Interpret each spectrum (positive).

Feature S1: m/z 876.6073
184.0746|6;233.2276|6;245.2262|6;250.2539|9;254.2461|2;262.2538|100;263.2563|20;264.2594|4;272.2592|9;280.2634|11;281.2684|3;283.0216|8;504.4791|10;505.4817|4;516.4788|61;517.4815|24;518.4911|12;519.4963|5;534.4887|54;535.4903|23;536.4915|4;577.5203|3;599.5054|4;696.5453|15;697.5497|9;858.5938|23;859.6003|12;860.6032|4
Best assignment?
A weak lead: Hex2Cer 34:2;O3, C46H85NO14, [M+H]+. Confidence 0.68. Retention 567 s.
Fragment ions: 858.5938: C46H84NO13+ | 534.4887: C34H64NO3+ | 516.4788: C34H62NO2+ | 504.4791: C33H62NO2+ | 280.2634: C18H34NO+ | 272.2592: C16H34NO2+ | 262.2538: C18H32N+ | 250.2539: C17H32N+ | 245.2262: C18H29+ | 233.2276: C17H29+

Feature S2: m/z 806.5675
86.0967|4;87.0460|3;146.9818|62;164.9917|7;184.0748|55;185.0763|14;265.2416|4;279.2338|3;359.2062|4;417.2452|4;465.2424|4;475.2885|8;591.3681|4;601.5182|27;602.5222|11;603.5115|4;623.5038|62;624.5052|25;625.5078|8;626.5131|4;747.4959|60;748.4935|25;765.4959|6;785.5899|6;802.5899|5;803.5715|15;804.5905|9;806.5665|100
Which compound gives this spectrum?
Probably PC 36:3, C44H82NO8P, as [M+Na]+. Confidence 0.80. Retention 635 s.
Fragment ions: 806.5665: precursor | 747.4959: C41H73NaO8P+ | 601.5182: C37H70NaO4+ | 146.9818: C2H5NaO4P+ | 86.0967: C5H12N+

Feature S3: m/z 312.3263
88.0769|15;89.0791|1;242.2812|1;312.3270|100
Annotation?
Ion formula probably C20H42NO+. Confidence 0.90. Retention 566 s.
Fragment ions: 312.3270: precursor | 88.0769: C4H10NO+

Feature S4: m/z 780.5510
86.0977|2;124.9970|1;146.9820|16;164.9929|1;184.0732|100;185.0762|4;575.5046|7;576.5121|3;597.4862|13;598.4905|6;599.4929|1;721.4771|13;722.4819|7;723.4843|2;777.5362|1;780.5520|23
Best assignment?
Ion formula probably C42H80NNaO8P+. Likely class: Glycerophospholipids. Confidence 0.62. Retention 628 s.
Fragment ions: 780.5520: precursor | 721.4771: C39H71NaO8P+ | 575.5046: C37H67O4+ | 146.9820: C2H5NaO4P+

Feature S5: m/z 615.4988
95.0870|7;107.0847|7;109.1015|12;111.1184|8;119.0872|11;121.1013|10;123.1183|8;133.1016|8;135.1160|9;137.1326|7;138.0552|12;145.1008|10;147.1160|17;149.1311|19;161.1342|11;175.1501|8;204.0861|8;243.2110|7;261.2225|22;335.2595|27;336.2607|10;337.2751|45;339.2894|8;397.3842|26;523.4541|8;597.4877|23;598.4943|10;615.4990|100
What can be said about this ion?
Ion formula probably C39H67O5+. Retention 571 s.

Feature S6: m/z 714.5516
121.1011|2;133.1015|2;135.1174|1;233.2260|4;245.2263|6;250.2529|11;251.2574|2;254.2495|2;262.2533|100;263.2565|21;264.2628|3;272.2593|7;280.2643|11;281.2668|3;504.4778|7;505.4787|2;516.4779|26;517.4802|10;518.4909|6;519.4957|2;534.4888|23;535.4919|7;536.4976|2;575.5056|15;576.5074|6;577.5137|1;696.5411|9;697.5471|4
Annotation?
A weak lead: HexCer 34:2;O3, C40H75NO9, [M+H]+. Confidence 0.53. Retention 595 s.
Fragment ions: 696.5411: C40H74NO8+ | 575.5056: C37H67O4+ | 534.4888: C34H64NO3+ | 516.4779: C34H62NO2+ | 504.4778: C33H62NO2+ | 280.2643: C18H34NO+ | 272.2593: C16H34NO2+ | 262.2533: C18H32N+ | 250.2529: C17H32N+ | 245.2263: C18H29+ | 233.2260: C17H29+

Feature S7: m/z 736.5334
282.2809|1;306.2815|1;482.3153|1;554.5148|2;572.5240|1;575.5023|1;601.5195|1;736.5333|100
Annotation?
Composition C40H75NNaO9+; not identified further. Another ion of the same compound would help confirm this. Retention 599 s.

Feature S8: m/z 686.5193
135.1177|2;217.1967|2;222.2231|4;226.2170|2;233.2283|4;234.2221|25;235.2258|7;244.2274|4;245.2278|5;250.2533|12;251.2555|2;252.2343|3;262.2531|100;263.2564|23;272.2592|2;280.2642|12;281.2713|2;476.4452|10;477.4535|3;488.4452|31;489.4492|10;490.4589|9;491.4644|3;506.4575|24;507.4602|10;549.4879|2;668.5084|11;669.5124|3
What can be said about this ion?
A weak lead: HexCer 32:2;O3, C38H71NO9, [M+H]+. Confidence 0.61. Retention 564 s.
Fragment ions: 506.4575: C32H60NO3+ | 280.2642: C18H34NO+ | 262.2531: C18H32N+ | 250.2533: C17H32N+ | 245.2278: C18H29+ | 244.2274: C14H30NO2+ | 234.2221: C16H28N+

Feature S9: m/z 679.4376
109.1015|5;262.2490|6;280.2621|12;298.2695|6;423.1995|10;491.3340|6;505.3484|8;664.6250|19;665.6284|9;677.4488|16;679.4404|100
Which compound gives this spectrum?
Composition C36H64NaO10+; not identified further. This scan alone may not settle the call. Retention 567 s.

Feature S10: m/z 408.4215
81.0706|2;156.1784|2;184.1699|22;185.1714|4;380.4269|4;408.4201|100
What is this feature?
Ion formula probably C27H54NO+. This scan alone may not settle the call. Confidence 0.66. Retention 660 s.
Fragment ions: 408.4201: precursor | 380.4269: C26H54N+ | 184.1699: C11H22NO+ | 81.0706: C6H9+

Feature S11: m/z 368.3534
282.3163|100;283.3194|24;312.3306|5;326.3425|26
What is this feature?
Ion C23H46NO2+, likely [M+H]+ of C23H45NO2; structure open. Confidence 0.74. Retention 630 s.
Fragment ions: 326.3425: C21H44NO+ | 282.3163: C19H40N+

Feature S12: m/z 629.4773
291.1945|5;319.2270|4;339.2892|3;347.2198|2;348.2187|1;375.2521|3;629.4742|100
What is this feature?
Ion formula probably C37H66NaO6+. Retention 645 s.
Fragment ions: 629.4742: precursor | 375.2521: C21H36NaO4+ | 347.2198: C19H32NaO4+ | 339.2892: C21H39O3+ | 319.2270: C20H31O3+ | 291.1945: C16H28NaO3+

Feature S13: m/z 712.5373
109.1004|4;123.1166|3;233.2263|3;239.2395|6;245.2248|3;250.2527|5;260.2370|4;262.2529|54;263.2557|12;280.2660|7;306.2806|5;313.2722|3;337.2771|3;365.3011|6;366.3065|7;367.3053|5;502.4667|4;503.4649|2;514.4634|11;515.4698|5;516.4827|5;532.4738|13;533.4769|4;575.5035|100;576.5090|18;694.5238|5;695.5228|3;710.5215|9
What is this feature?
Ion C40H74NO9+, likely [M+H]+ of C40H73NO9; structure open. Likely class: Sphingolipids. Confidence 0.94. Retention 573 s.
Fragment ions: 575.5035: C37H67O4+ | 532.4738: C34H62NO3+ | 514.4634: C34H60NO2+ | 306.2806: C20H36NO+ | 262.2529: C18H32N+ | 250.2527: C17H32N+

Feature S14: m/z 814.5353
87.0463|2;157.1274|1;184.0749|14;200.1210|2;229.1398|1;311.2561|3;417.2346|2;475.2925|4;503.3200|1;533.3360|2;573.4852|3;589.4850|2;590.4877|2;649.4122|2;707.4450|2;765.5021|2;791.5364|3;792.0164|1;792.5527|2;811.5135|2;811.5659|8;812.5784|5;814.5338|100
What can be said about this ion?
Composition C45H78NNaO8P+; not identified further. Another ion of the same compound would help confirm this. Retention 639 s.

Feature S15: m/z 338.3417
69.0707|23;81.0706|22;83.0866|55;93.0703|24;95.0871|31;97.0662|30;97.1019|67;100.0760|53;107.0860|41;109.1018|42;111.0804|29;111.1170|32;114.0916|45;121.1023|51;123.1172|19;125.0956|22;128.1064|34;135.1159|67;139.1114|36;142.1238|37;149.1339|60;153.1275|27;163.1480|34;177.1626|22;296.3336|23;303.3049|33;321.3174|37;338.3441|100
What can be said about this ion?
Composition C22H44NO+; not identified further. Likely class: Fatty Acyls. Confidence 1.00. Retention 584 s.
Fragment ions: 338.3441: precursor | 303.3049: C22H39+ | 163.1480: C12H19+ | 153.1275: C10H17O+ | 142.1238: C8H16NO+ | 139.1114: C9H15O+ | 128.1064: C7H14NO+ | 125.0956: C8H13O+ | 123.1172: C9H15+ | 121.1023: C9H13+ | 114.0916: C6H12NO+ | 111.1170: C8H15+ | 111.0804: C7H11O+ | 109.1018: C8H13+ | 107.0860: C8H11+ | 100.0760: C5H10NO+ | 97.1019: C7H13+ | 93.0703: C7H9+ | 83.0866: C6H11+ | 81.0706: C6H9+ | 69.0707: C5H9+

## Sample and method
Source given for the study: food metagenome
Mass spectrometer: maXis
Preparation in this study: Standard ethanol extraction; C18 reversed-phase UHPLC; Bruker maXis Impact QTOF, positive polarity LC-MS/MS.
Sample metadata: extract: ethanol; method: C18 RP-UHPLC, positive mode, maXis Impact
Title: GFOP - Food - Plate11 grain nut
Accession: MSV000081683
